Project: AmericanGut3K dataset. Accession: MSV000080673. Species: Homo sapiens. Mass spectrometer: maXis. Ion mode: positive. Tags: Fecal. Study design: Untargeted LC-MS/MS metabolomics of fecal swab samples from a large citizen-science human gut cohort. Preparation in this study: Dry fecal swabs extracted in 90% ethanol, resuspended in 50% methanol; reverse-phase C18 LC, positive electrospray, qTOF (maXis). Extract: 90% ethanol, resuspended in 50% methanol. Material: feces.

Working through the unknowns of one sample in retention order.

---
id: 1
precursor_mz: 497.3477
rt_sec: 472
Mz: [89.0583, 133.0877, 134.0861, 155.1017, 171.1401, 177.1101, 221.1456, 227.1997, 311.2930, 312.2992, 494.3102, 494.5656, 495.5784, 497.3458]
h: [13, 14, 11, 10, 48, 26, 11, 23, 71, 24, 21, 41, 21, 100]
Tentative composition C28H49O7+.

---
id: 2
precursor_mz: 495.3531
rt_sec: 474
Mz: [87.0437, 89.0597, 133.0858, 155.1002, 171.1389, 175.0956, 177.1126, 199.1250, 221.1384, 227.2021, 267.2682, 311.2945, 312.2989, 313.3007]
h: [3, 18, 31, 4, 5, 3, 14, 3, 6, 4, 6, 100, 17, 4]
Tentative composition C24H52N2O6P+. This scan alone may not settle the call. (p = 0.72).
Annotated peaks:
- 311.2945 C20H39O2+ (C4H13N2O4P lost)
- 267.2682 C18H35O+

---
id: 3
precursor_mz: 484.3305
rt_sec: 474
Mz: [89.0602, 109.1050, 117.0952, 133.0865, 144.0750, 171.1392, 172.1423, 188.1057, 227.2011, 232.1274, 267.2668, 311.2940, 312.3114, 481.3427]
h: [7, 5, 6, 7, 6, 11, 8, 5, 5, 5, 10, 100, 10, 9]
Low-mass fragments fit 89.0602 C4H9O2+. No confident formula. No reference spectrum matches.

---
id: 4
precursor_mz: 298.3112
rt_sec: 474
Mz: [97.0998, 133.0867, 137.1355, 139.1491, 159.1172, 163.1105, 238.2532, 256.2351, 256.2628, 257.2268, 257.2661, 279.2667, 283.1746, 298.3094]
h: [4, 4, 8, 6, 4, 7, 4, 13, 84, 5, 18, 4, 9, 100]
C19H40NO+; most likely C19H39NO as [M+H]+. No structure assigned. This scan alone may not settle the call. (p = 0.82).
Annotated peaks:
- 298.3094 C19H40NO+ precursor
- 256.2628 C16H34NO+ (C3H6 lost)
- 238.2532 C16H32N+ (C3H8O lost)
Chance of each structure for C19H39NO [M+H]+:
- Hexadecanoic acid propylamide, CCCCCCCCCCCCCCCC(=O)NCCC 0.11
- Palmitoylisopropylamide, CCCCCCCCCCCCCCCC(=O)NC(C)C 0.04
- not listed 0.85

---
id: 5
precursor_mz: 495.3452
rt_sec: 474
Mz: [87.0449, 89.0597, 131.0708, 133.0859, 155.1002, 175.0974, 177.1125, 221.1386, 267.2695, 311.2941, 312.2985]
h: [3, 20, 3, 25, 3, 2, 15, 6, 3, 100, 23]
Tentative composition C32H47O4+. This scan alone may not settle the call. (p = 0.69).
Annotated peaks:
- 311.2941 C20H39O2+ (C12H8O2 lost)

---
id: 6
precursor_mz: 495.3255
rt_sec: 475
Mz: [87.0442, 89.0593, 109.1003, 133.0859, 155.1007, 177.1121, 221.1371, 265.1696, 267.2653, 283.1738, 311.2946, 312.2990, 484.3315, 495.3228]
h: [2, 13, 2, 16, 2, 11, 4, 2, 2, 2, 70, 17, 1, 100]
Low-mass fragments fit 89.0593 C4H9O2+. Possible markers: 89.0593 (polyethylene glycol unit). No confident formula. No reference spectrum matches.

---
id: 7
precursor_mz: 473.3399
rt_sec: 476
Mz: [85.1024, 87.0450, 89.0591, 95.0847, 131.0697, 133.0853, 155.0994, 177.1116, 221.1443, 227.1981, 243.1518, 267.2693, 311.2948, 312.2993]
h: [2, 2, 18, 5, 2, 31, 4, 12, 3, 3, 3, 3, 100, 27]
Tentative composition C28H45N2O4+. This scan alone may not settle the call. (p = 0.52).
Annotated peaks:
- 311.2948 C20H39O2+ (C8H6N2O2 lost)
- 95.0847 C7H11+

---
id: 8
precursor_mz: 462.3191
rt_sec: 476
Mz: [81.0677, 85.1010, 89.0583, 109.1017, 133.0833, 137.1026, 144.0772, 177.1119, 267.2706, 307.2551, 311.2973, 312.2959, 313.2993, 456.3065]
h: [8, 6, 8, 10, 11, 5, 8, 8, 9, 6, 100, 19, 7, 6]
Tentative composition C27H44NO5+. This scan alone may not settle the call.

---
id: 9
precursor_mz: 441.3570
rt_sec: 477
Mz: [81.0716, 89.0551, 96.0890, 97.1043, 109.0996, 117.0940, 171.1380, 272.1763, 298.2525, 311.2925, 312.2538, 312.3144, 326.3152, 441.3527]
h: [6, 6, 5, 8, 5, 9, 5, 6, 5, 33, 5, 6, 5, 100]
Neutral losses: C5H7NO3 to 312.3144. Low-mass fragments fit 171.1380 C10H19O2+. No confident formula. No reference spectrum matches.

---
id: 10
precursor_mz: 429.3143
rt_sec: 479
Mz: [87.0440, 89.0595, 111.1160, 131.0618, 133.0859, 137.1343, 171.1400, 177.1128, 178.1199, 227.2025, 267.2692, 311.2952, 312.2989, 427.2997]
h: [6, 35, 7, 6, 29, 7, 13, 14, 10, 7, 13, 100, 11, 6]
Low-mass fragments fit 111.1160 C8H15+, 89.0595 C4H9O2+, 87.0440 C4H7O2+. Possible markers: 89.0595 (polyethylene glycol unit). No confident formula. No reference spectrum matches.

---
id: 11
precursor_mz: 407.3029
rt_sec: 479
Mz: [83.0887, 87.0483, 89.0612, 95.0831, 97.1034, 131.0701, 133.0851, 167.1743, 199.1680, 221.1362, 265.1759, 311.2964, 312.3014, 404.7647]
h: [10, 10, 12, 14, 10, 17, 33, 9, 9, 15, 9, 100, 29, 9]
Tentative composition C21H43O7+. This scan alone may not settle the call.

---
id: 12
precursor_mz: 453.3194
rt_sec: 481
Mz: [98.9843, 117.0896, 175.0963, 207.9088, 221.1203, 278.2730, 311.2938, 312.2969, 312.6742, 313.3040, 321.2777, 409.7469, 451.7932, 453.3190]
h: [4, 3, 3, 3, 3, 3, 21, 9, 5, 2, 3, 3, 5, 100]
Tentative composition C24H46NaO6+. This ion alone may not settle the call.

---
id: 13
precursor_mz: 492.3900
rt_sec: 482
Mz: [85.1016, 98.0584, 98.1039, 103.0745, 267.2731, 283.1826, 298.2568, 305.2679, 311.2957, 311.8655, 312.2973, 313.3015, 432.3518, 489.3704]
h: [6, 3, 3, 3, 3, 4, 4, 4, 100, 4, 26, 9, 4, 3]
Tentative composition C26H54NO7+. This ion alone may not settle the call. (p = 0.86).
Annotated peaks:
- 311.2957 C20H39O2+ (C6H15NO5 lost)
- 85.1016 C6H13+

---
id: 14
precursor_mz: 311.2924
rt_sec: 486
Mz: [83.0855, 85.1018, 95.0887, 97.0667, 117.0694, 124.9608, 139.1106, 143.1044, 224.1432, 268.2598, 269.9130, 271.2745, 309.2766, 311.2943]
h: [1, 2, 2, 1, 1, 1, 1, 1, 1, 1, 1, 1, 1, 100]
Composition C20H39O2+; not identified further. This scan alone may not settle the call.

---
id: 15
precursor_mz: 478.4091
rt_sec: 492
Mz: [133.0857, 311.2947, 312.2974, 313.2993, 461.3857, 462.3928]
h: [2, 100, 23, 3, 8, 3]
Composition C26H56NO6+; not identified further. Much of the strong signal is not assigned to this ion.

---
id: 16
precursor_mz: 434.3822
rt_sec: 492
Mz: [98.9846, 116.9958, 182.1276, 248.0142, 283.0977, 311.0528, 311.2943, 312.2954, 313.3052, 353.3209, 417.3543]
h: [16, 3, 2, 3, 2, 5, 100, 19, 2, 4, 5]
Composition C24H52NO5+; not identified further. Much of the strong signal is not assigned to this ion.

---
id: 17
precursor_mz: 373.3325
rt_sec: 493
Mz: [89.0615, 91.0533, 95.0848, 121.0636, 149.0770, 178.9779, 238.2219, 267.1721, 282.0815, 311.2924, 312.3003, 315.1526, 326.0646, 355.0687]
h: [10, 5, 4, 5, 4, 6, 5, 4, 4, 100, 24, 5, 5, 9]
Composition C22H45O4+; not identified further. This scan alone may not settle the call. (p = 0.92).
Annotated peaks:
- 311.2924 C20H39O2+ (C2H6O2 lost)
- 121.0636 C8H9O+
- 91.0533 C7H7+
Chance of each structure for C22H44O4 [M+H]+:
- 2-(2-hydroxyethoxy)ethyl octadecanoate, CCCCCCCCCCCCCCCCCC(=O)OCCOCCO 0.35
- 2-(2-hydroxyethoxy)ethyl 16-methylheptadecanoate, CC(C)CCCCCCCCCCCCCCC(=O)OCCOCCO 0.17
- 2-(2-hydroxyethoxy)ethyl 2-octyldecanoate, CCCCCCCCC(CCCCCCCC)C(=O)OCCOCCO 0.05
- not listed 0.43

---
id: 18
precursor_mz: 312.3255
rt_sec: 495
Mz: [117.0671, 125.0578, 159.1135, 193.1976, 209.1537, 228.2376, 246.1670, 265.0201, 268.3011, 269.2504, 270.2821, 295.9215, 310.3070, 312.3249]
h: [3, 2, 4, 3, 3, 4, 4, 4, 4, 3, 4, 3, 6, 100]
Tentative composition C20H42NO+.

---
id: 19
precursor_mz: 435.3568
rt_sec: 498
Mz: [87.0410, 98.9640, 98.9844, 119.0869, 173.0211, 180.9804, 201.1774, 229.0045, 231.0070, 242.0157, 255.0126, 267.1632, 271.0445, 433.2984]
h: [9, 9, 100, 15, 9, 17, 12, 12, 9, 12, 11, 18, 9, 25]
Tentatively Tris(2-ethylhexyl)phosphate, CCCCC(CC)COP(=O)(OCC(CC)CCCC)OCC(CC)CCCC or a related isomer (C24H51O4P, [M+H]+). Likely class: Organic phosphoric acids and derivatives. This scan alone may not settle the call. (p = 0.55).
Annotated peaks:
- 98.9844 H4O4P+
Chance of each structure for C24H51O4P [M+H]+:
- Tris(2-ethylhexyl)phosphate, CCCCC(CC)COP(=O)(OCC(CC)CCCC)OCC(CC)CCCC 0.35
- didodecyl hydrogen phosphate, CCCCCCCCCCCCOP(=O)(O)OCCCCCCCCCCCC 0.08
- trioctyl phosphate, CCCCCCCCOP(=O)(OCCCCCCCC)OCCCCCCCC 0.05
- not listed 0.52

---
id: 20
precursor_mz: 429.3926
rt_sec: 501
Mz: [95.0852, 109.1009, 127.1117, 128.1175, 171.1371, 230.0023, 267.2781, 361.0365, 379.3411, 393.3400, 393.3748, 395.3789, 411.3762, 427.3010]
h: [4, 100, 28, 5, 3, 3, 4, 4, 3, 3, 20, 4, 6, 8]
Composition C26H53O4+; not identified further. This scan alone may not settle the call. (p = 0.91).
Annotated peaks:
- 127.1117 C8H15O+
- 109.1009 C8H13+

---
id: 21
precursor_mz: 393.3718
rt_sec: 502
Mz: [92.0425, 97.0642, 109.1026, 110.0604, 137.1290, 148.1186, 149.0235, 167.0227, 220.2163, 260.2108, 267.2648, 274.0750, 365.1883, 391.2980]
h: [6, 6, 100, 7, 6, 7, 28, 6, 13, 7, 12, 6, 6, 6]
Tentative composition C26H49O2+. This scan alone may not settle the call.

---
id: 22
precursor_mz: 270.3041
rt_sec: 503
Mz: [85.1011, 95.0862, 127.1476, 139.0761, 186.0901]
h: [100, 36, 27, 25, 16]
No confident formula. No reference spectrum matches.

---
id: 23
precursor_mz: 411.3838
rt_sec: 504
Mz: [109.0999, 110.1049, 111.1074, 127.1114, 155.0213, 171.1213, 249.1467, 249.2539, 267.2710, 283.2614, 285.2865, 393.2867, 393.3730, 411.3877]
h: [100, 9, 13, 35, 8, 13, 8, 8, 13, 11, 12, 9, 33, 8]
C26H51O3+; most likely C26H50O3 as [M+H]+. No structure assigned.

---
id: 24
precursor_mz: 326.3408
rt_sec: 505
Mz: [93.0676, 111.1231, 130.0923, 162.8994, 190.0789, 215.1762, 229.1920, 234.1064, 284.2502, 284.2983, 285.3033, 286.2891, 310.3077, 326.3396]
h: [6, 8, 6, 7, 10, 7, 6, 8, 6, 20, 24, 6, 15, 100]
Tentative composition C21H44NO+.

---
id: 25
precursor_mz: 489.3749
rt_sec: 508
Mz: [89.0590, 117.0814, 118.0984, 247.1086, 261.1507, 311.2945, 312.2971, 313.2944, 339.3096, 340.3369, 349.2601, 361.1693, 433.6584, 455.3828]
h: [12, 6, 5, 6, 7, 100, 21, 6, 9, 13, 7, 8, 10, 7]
Tentative composition C27H53O7+. This scan alone may not settle the call. (p = 0.83).
Annotated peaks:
- 311.2945 C20H39O2+ (C7H14O5 lost)

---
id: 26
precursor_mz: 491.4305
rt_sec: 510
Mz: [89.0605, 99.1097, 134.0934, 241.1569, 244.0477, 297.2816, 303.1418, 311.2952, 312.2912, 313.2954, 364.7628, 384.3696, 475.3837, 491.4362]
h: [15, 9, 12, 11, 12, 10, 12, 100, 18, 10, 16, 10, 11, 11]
Composition C28H59O6+; not identified further. This scan alone may not settle the call. Much of the strong signal is not assigned to this ion.

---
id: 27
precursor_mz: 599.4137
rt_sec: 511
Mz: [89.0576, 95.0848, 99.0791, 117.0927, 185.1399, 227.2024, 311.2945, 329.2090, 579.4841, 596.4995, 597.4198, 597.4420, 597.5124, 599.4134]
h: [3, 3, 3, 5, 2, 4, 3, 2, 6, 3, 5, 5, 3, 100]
Tentative composition C33H59O9+. This scan alone may not settle the call.

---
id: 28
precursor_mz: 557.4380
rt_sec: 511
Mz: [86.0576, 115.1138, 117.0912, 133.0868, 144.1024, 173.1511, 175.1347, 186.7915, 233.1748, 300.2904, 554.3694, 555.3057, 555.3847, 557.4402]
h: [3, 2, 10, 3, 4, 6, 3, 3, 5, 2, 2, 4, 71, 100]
Tentative composition C30H62NaO7+. This ion alone may not settle the call.

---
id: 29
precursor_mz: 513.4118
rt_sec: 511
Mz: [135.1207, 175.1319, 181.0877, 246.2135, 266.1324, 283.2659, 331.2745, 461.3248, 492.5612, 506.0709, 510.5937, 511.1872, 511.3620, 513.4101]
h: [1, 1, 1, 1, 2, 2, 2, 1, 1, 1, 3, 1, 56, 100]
Tentative composition C28H58NaO6+. This ion alone may not settle the call.
